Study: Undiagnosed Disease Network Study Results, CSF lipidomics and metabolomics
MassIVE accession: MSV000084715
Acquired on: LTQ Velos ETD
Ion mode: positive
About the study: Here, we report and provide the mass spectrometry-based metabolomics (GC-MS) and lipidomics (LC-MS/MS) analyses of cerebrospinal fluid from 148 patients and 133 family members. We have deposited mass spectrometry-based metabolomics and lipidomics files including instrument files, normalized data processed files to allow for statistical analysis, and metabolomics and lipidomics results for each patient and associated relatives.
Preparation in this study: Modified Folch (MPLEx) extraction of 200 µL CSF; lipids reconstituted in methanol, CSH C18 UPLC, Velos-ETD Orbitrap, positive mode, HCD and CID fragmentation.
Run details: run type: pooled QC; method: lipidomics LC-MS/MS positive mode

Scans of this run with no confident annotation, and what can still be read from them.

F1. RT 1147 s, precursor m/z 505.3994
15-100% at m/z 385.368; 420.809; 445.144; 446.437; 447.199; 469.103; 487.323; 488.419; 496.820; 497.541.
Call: Tentative composition C30H53N2O4+. A better scan would help confirm this. Much of the strong signal is not assigned to this ion.

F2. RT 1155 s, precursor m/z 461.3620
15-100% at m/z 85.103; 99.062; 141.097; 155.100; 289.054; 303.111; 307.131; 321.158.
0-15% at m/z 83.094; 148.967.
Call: The ion is C29H49O4+. A better scan would help confirm this. Much of the strong signal is not assigned to this ion.

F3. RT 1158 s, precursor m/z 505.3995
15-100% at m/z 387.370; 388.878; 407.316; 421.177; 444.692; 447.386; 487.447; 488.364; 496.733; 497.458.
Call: Tentative composition C30H53N2O4+. A better scan would help confirm this.

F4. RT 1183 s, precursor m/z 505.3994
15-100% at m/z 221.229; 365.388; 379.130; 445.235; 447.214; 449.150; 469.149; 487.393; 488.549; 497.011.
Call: Tentative composition C30H53N2O4+. A better scan would help confirm this.

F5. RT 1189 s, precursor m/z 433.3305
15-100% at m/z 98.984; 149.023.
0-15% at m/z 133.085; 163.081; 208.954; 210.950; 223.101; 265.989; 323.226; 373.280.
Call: Tentative composition C27H45O4+. Confidence 0.58.
Structure candidates for C27H44O4 [M+H]+, most likely first: 2-O-decyl 1-O-nonyl benzene-1,2-dicarboxylate, CCCCCCCCCCOC(=O)c1ccccc1C(=O)OCCCCCCCCC (16%); none of these (84%)

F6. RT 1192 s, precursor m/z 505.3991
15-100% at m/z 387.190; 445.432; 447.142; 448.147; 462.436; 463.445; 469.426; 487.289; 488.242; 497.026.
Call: Tentative composition C30H53N2O4+. A better scan would help confirm this. Much of the strong signal is not assigned to this ion.

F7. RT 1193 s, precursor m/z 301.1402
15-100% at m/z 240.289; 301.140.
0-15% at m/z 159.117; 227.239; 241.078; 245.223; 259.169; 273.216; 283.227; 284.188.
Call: The ion is C16H22NaO4+. Another ion of the same compound would help confirm this.

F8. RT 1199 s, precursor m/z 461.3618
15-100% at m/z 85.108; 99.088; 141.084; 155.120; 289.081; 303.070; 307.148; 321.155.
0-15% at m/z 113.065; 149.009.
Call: The ion is C29H49O4+. A better scan would help confirm this. Much of the strong signal is not assigned to this ion.

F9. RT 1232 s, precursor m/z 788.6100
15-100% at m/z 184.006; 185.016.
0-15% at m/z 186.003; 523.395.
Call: Tentative composition C44H87NO8P+. A better scan would help confirm this. Confidence 0.69.

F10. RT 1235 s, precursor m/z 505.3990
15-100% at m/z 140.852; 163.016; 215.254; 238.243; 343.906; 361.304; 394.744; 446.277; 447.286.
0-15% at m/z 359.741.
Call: Tentative composition C30H53N2O4+. A better scan would help confirm this.

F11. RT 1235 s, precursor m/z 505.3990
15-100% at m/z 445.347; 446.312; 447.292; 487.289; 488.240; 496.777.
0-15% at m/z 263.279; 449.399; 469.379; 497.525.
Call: Losses from the precursor: 2 H2O to 469.379. Tentative composition C30H53N2O4+. A better scan would help confirm this. Much of the strong signal is not assigned to this ion.

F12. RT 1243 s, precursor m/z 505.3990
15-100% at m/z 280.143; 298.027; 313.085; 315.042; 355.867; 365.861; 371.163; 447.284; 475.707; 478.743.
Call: Tentative composition C30H53N2O4+. A better scan would help confirm this. Much of the strong signal is not assigned to this ion.

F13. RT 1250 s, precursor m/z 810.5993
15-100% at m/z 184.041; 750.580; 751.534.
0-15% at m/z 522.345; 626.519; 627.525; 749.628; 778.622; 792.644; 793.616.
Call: Losses from the precursor: C2H4O2 to 750.580. Ion C46H85NO8P+, likely [M+H]+ of C46H84NO8P; structure open. Confidence 0.76.

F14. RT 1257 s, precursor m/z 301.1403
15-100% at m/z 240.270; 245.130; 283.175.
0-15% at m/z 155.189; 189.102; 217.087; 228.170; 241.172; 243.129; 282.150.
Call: Tentative composition C16H22NaO4+. A better scan would help confirm this.

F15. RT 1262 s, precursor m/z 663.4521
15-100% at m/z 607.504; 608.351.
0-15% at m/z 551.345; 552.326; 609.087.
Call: Tentative composition C42H64O4P+. A better scan would help confirm this. Much of the strong signal is not assigned to this ion.

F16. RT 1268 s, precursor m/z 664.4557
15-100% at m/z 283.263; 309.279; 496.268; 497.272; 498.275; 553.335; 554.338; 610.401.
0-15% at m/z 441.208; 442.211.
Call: Tentative composition C42H64O4P+. What was isolated is the M+1 isotope of that ion.

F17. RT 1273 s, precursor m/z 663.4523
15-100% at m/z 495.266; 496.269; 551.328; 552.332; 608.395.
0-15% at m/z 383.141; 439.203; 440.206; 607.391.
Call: [M+H]+ of C42H63O4P, probably Tris(2,4-di-tert-butylphenyl)phosphate, CC(C)(C)c1ccc(OP(=O)(Oc2ccc(C(C)(C)C)cc2C(C)(C)C)Oc2ccc(C(C)(C)C)cc2C(C)(C)C)c(C(C)(C)C)c1. Likely class: Organic phosphoric acids and derivatives. Confidence 0.81.
Structure candidates for C42H63O4P [M+H]+, most likely first: Tris(2,4-di-tert-butylphenyl)phosphate, CC(C)(C)c1ccc(OP(=O)(Oc2ccc(C(C)(C)C)cc2C(C)(C)C)Oc2ccc(C(C)(C)C)cc2C(C)(C)C)c(C(C)(C)C)c1 (81%); none of these (19%)

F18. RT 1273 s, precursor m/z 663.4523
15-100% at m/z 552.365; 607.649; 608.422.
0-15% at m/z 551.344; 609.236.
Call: The ion is C42H64O4P+. A better scan would help confirm this.

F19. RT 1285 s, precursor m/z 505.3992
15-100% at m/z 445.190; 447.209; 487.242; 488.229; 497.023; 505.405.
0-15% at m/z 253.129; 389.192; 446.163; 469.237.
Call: Tentative composition C30H53N2O4+. A better scan would help confirm this. Much of the strong signal is not assigned to this ion.

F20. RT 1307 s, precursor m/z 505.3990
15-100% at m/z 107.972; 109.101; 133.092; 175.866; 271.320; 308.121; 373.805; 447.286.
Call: Tentative composition C30H53N2O4+. A better scan would help confirm this. Much of the strong signal is not assigned to this ion.

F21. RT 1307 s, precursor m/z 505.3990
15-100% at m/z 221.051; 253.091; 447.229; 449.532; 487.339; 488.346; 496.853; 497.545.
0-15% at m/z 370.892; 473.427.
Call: Tentative composition C30H53N2O4+. A better scan would help confirm this. Much of the strong signal is not assigned to this ion.

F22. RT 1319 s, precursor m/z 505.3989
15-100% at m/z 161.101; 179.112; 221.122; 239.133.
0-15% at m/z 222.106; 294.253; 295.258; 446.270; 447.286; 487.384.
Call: Tentative composition C30H53N2O4+. A better scan would help confirm this. Confidence 0.79.

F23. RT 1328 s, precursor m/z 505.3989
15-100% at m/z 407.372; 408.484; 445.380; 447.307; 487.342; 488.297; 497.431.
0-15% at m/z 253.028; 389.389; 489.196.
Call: Losses from the precursor: C2H4O2 to 445.380. Tentative composition C30H53N2O4+. A better scan would help confirm this.

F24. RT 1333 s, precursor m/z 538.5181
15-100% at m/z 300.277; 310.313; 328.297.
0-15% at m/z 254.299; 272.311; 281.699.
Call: Ion C34H68NO3+, likely [M+H]+ of C34H67NO3; structure open. Confidence 0.82.
Structure candidates for C34H67NO3 [M+H]+, most likely first: 20-(tetradecanoylamino)icosanoic acid, CCCCCCCCCCCCCC(=O)NCCCCCCCCCCCCCCCCCCCC(=O)O (20%); none of these (80%)

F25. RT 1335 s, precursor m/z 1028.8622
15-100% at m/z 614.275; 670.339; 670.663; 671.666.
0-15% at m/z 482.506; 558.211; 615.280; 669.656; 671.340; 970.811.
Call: Tentative composition C67H114NO6+. A better scan would help confirm this.

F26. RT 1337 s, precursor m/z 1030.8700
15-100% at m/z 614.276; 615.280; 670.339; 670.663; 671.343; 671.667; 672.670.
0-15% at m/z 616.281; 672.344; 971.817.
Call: Tentative composition C67H114NO6+. What was isolated is the M+2 isotope of that ion. Confidence 0.69.

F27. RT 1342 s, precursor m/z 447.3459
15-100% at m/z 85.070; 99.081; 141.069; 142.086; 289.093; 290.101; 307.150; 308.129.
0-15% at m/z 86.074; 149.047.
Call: Tentative composition C28H47O4+. A better scan would help confirm this. Much of the strong signal is not assigned to this ion.

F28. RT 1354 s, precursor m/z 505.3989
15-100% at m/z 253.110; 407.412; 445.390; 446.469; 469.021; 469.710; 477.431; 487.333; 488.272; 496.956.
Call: Tentative composition C30H53N2O4+. A better scan would help confirm this.

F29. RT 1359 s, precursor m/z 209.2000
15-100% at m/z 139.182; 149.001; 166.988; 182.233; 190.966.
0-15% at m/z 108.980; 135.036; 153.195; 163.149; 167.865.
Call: The ion is C13H25N2+. A better scan would help confirm this. Much of the strong signal is not assigned to this ion.

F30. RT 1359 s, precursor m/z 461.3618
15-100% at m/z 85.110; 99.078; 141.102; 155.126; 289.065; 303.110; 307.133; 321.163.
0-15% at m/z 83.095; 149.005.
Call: The ion is C29H49O4+. A better scan would help confirm this. Much of the strong signal is not assigned to this ion.
